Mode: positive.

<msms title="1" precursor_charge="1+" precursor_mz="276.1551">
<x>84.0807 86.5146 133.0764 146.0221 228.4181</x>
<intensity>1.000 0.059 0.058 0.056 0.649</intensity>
<ann>"C5H10N+ (loss of C6H12N2O5)" "" "C8H9N2+ (loss of C3H13NO5)" "" ""</ann>
</msms>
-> C11H22N3O5+; most likely C11H21N3O5 as [M+H]+. No structure assigned. Class: Carboxylic acids and derivatives. This scan alone may not settle the call. RT 974 s. CE 50.
Possible structures for C11H21N3O5 [M+H]+ (probability): lysylglutamic acid, NCCCCC(N)C(=O)NC(CCC(=O)O)C(=O)O, p=0.48 | gamma-Glutamyllysine, NCCCCC(NC(=O)CCC(N)C(=O)O)C(=O)O, p=0.03 | none of these, p=0.49

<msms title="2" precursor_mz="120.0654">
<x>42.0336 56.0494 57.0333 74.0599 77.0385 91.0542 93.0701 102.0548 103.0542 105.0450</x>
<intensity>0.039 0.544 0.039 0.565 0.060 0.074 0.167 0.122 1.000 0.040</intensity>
<ann>"" "C3H6N+ (loss of CH2O2 + H2O)" "" "C3H8NO+ (loss of CH2O2)" "" "" "" "C4H8NO2+ (loss of H2O)" "" ""</ann>
</msms>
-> The ion is C4H10NO3+. Class: Carboxylic acids and derivatives. RT 973 s. CE 50.

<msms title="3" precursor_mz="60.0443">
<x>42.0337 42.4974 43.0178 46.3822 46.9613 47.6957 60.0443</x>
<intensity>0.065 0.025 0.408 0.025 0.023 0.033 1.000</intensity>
<ann>"C2H4N+ (loss of H2O)" "" "C2H3O+ (loss of NH3)" "" "" "" "C2H6NO+ precursor"</ann>
</msms>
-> C2H6NO+; most likely C2H5NO as [M+H]+. No structure assigned. RT 969 s. CE 50.
Possible structures for C2H5NO [M+H]+ (probability): N-Methylformamide, CNC=O, p=0.17 | Aminoacetaldehyde, NCC=O, p=0.04 | Acetamide, CC(N)=O, p=0.03 | none of these, p=0.76

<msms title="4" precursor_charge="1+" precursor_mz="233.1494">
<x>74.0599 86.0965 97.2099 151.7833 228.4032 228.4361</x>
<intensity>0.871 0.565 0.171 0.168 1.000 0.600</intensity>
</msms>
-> C10H21N2O4+; most likely C10H20N2O4 as [M+H]+. No structure assigned. Some main peaks are unassigned, so the spectrum may be mixed. RT 971 s. CE 50.

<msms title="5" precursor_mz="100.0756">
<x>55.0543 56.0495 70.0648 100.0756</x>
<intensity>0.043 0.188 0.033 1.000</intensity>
<ann>"C4H7+ (loss of CH3NO)" "C3H6N+ (loss of C2H4O)" "C4H8N+ (loss of CH2O)" "C5H10NO+ precursor"</ann>
</msms>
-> C5H10NO+; most likely C5H9NO as [M+H]+. No structure assigned. RT 969 s. CE 50.

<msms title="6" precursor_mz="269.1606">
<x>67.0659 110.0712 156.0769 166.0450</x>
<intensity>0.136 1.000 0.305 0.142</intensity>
<ann>"" "C5H8N3+ (loss of C7H13NO3)" "C6H10N3O2+ (loss of C6H11NO)" ""</ann>
</msms>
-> Tentative composition C12H21N4O3+. Class: Carboxylic acids and derivatives. RT 969 s. CE 50.

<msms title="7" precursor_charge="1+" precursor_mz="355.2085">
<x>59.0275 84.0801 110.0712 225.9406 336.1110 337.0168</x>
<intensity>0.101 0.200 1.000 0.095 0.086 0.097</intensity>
<ann>"" "C5H10N+" "C5H8N3+" "" "" ""</ann>
</msms>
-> Tentative composition C15H27N6O4+. RT 974 s. CE 50.
Possible structures for C15H26N6O4 [M+H]+ (probability): histidylalanyllysine, CC(NC(=O)C(N)Cc1cnc[nH]1)C(=O)NC(CCCCN)C(=O)O, p=0.08 | CC(N)C(=O)NC(Cc1cnc[nH]1)C(=O)NC(CCCCN)C(=O)O, p=0.07 | CC(NC(=O)C(CCCCN)NC(=O)C(N)Cc1cnc[nH]1)C(=O)O, p=0.05 | COC(=O)CNC(=O)C(CCCCN)NC(=O)C(N)Cc1cnc[nH]1 (in silico), p=0.05 | CC(NC(=O)C(Cc1cnc[nH]1)NC(=O)C(N)CCCCN)C(=O)O, p=0.03 | none of these, p=0.72

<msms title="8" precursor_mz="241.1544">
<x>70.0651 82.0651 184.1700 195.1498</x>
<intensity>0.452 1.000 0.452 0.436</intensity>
<ann>"C4H8N+ (loss of C8H13NO3)" "C5H8N+ (loss of C7H13NO3)" "" "C11H19N2O+ (loss of CH2O2)"</ann>
</msms>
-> C12H21N2O3+; most likely C12H20N2O3 as [M+H]+. No structure assigned. Class: Carboxylic acids and derivatives. RT 967 s. CE 50.

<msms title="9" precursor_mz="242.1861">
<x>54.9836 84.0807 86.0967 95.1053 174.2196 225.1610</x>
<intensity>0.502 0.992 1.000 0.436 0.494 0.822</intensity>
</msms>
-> Tentatively H-Lys-Leu-OH, CC(C)CC(NC(=O)C(N)CCCCN)C(=O)O or a related isomer (C12H25N3O3, [M+H-H2O]+). RT 967 s. CE 50.

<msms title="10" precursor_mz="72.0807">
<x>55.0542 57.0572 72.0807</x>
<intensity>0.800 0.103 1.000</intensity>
<ann>"C4H7+ (loss of NH3)" "" "C4H10N+ precursor"</ann>
</msms>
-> The ion is C4H10N+. May be an in-source fragment. RT 970 s. CE 50.

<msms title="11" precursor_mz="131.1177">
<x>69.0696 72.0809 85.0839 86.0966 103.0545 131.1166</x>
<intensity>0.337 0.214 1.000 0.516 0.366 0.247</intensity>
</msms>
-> The ion is C6H15N2O+. RT 969 s. CE 50.

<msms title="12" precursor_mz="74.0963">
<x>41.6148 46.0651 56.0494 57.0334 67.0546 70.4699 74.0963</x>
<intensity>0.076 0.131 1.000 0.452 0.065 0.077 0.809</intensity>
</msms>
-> Tentative composition C4H12N+. The spectrum may be mixed. RT 967 s. CE 50.

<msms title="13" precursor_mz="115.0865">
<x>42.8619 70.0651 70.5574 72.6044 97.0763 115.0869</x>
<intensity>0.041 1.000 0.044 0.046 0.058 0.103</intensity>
<ann>"" "C4H8N+ (loss of CH3NO)" "" "" "C5H9N2+ (loss of H2O)" "C5H11N2O+ precursor"</ann>
</msms>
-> The ion is C5H11N2O+. Class: Carboxylic acids and derivatives. RT 968 s. CE 50.
Possible structures (probability): 3-aminopiperidin-2-one, NC1CCCNC1=O as [M+H]+, p=0.27 | Ornithine, NCCCC(N)C(=O)O as [M+H-H2O]+, p=0.27 | prolinamide, NC(=O)C1CCCN1 as [M+H]+, p=0.07 | none of these, p=0.39

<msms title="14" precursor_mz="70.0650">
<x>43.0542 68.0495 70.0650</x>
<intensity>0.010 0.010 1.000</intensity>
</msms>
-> The ion is C4H8N+. RT 970 s. CE 50.

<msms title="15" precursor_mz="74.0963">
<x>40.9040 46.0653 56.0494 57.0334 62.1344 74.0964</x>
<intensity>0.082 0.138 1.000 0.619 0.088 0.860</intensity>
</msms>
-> Tentative composition C4H12N+. The spectrum may be mixed. RT 974 s. CE 50.

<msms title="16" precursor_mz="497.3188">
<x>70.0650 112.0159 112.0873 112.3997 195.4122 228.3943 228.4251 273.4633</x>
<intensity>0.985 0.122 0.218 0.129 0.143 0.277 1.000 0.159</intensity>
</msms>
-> Tentative composition C22H41N8O5+. This scan alone may not settle the call. Some main peaks are unassigned, so the spectrum may be mixed. RT 969 s. CE 50.

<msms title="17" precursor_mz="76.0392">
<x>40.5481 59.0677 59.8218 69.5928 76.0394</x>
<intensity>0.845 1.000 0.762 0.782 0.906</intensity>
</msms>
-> Tentative composition C2H6NO2+. This scan alone may not settle the call. Some main peaks are unassigned, so the spectrum may be mixed. RT 968 s. CE 50.

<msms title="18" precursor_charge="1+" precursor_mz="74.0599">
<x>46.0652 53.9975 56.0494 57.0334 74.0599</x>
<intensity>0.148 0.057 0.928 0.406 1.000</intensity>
<ann>"C2H8N+ (loss of CO)" "" "C3H6N+ (loss of H2O)" "C3H5O+ (loss of NH3)" "C3H8NO+ precursor"</ann>
</msms>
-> C3H8NO+; most likely C3H7NO as [M+H]+. No structure assigned. RT 973 s. CE 50.
Possible structures for C3H7NO [M+H]+ (probability): Aminoacetone, CC(=O)CN, p=0.39 | Propanamide, CCC(N)=O, p=0.09 | 2-aminoprop-2-en-1-ol, C=C(N)CO, p=0.03 | none of these, p=0.49

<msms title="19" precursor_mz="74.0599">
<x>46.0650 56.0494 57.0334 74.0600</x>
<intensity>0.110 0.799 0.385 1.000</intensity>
<ann>"C2H8N+ (loss of CO)" "C3H6N+ (loss of H2O)" "C3H5O+ (loss of NH3)" "C3H8NO+ precursor"</ann>
</msms>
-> C3H8NO+; most likely C3H7NO as [M+H]+. No structure assigned. RT 968 s. CE 50.
Possible structures for C3H7NO [M+H]+ (probability): Aminoacetone, CC(=O)CN, p=0.39 | Propanamide, CCC(N)=O, p=0.09 | 2-aminoprop-2-en-1-ol, C=C(N)CO, p=0.03 | none of these, p=0.49

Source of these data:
MS platform: Thermo Orbitrap Exploris 240
Run type: pooled QC
This injection: material: Bacterial cells
Data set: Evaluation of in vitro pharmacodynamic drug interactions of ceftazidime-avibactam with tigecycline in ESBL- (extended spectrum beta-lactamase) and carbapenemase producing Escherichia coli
